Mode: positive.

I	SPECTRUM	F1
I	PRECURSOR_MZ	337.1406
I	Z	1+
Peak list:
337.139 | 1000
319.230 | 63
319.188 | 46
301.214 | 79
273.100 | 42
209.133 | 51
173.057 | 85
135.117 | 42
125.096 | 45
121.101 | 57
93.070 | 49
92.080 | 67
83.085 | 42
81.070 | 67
Ion formula probably C19H22NaO4+. Elutes at 772 s.
Annotated peaks: 81.070 C6H9+; 83.085 C6H11+; 93.070 C7H9+; 121.101 C9H13+; 125.096 C8H13O+; 135.117 C10H15+; 173.057 C9H10NaO2+ (C10H12O2 lost); 209.133 C16H17+ (C3H5NaO4 lost); 337.139 C19H22NaO4+ precursor

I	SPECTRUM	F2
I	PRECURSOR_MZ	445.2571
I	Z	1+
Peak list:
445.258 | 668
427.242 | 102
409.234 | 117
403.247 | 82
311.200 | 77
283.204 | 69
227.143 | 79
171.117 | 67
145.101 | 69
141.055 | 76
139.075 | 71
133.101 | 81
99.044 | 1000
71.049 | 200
Ion formula probably C26H37O6+. Another ion of the same compound would help confirm this. Elutes at 778 s.
Annotated peaks: 71.049 C4H7O+; 99.044 C5H7O2+; 133.101 C10H13+; 139.075 C8H11O2+; 141.055 C7H9O3+; 145.101 C11H13+; 171.117 C13H15+; 227.143 C16H19O+; 311.200 C21H27O2+ (C5H10O4 lost); 403.247 C24H35O5+ (C2H2O lost); 445.258 C26H37O6+ precursor

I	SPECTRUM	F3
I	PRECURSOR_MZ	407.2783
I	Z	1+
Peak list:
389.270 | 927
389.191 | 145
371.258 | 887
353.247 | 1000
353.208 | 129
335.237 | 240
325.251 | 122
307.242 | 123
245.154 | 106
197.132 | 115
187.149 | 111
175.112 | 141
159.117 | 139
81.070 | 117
Likely formula C24H38O5 ([M+H]+, ion C24H39O5+). Elutes at 783 s.
Annotated peaks: 81.070 C6H9+; 159.117 C12H15+; 175.112 C12H15O+; 197.132 C15H17+; 245.154 C16H21O2+ (C8H18O3 lost); 307.242 C23H31+ (CH8O5 lost); 335.237 C24H31O+ (H8O4 lost); 353.247 C24H33O2+ (3 H2O lost); 371.258 C24H35O3+ (2 H2O lost)
Chance of each structure for C24H38O5 [M+H]+: 0.07 3alpha,9alpha-Dihydroxy-11-oxo-5beta-cholan-24-oic Acid, CC(CCC(=O)O)C1CCC2C3CCC4CC(O)CCC4(C)C3(O)C(=O)CC12C; 0.06 3alpha,12beta-Dihydroxy-11-oxo-5beta-cholan-24-oic Acid, CC(CCC(=O)O)C1CCC2C3CCC4CC(O)CCC4(C)C3C(=O)C(O)C12C; 0.05 CC(CCC(=O)O)C1CCC2C3C(O)C(=O)C4CC(O)CCC4(C)C3CCC12C; 0.03 CC(CCC(=O)O)C1CCC2C(CC=O)C(C3(C)CCC(O)CC3=O)CCC12C; 0.79 none of these

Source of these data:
Sample origin: Homo sapiens
This injection: method: LC-MS/MS positive, data-dependent MS2 setting IE1; material: stool; extract: lyophilized; treatment: vegan diet
Data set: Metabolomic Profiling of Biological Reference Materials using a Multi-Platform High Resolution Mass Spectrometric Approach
Keywords: Metabolomics, Biofluid
